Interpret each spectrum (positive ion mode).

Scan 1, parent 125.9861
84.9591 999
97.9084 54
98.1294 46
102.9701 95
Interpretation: Probably not a sample metabolite as such: calcium adduct ion, CaC3H4NO2+. This scan alone may not settle the call. Observed at 249 s.

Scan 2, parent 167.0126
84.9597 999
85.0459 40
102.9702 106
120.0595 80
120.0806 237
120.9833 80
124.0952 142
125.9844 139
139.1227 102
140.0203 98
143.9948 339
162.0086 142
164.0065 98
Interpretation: Likely inorganic or metal-containing ion. This scan alone may not settle the call. Observed at 312 s.

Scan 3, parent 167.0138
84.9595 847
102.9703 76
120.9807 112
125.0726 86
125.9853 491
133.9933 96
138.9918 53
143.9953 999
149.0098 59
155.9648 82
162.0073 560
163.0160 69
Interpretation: Probably not a sample metabolite as such: manganese adduct ion, MnC6H10NO+. Observed at 343 s.

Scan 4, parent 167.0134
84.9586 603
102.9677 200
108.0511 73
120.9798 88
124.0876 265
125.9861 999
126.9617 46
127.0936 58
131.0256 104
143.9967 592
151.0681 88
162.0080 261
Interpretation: Likely inorganic or metal-containing ion. Observed at 504 s.

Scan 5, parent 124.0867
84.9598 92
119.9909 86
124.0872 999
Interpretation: Ion formula probably C6H10N3+. This scan alone may not settle the call. Observed at 525 s.

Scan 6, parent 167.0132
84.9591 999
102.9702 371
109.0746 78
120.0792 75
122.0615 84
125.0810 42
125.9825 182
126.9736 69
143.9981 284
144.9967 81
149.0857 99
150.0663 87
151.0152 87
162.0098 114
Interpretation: Likely inorganic or metal-containing ion. Observed at 544 s.

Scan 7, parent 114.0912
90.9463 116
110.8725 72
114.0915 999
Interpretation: Ion formula probably C6H12NO+. Another ion of the same compound would help confirm this. Observed at 604 s.

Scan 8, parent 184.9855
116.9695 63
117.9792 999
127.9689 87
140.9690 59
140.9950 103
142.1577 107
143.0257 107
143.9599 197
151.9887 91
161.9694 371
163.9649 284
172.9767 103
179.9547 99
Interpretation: Likely inorganic or metal-containing ion. Observed at 715 s.

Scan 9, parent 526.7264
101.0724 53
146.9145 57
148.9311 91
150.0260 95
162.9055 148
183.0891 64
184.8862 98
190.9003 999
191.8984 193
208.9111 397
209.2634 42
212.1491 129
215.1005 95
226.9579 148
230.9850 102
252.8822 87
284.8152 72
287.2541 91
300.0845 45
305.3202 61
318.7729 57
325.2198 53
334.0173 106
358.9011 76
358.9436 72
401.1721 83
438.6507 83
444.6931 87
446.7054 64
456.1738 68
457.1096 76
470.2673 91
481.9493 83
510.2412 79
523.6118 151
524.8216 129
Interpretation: Likely inorganic or metal-containing ion. This scan alone may not settle the call. Observed at 774 s.

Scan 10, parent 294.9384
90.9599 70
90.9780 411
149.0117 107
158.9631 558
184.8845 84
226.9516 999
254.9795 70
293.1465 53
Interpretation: Probably not a sample metabolite as such: salt cluster ion, C4O4F6Na3+. Observed at 844 s.

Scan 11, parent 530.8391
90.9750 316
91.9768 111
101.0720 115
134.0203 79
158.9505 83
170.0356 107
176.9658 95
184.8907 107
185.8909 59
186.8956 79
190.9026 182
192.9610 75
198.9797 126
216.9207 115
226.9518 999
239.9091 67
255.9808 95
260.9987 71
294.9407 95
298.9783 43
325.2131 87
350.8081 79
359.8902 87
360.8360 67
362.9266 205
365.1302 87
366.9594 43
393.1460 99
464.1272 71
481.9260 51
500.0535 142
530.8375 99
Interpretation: Likely inorganic or metal-containing ion. This scan alone may not settle the call. Observed at 847 s.

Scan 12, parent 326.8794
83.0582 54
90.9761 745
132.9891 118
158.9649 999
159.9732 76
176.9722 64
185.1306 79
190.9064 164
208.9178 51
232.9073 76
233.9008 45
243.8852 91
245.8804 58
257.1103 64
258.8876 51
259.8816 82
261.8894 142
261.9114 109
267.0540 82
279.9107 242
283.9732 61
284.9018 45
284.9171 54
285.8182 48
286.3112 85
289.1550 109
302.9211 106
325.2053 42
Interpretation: Likely inorganic or metal-containing ion. This scan alone may not settle the call. Observed at 864 s.

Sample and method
Acquired on: maXis
Study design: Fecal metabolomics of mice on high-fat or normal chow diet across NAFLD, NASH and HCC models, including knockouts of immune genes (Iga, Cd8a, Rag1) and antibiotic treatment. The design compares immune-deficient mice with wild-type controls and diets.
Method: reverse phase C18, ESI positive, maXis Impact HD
Run type: blank
Title: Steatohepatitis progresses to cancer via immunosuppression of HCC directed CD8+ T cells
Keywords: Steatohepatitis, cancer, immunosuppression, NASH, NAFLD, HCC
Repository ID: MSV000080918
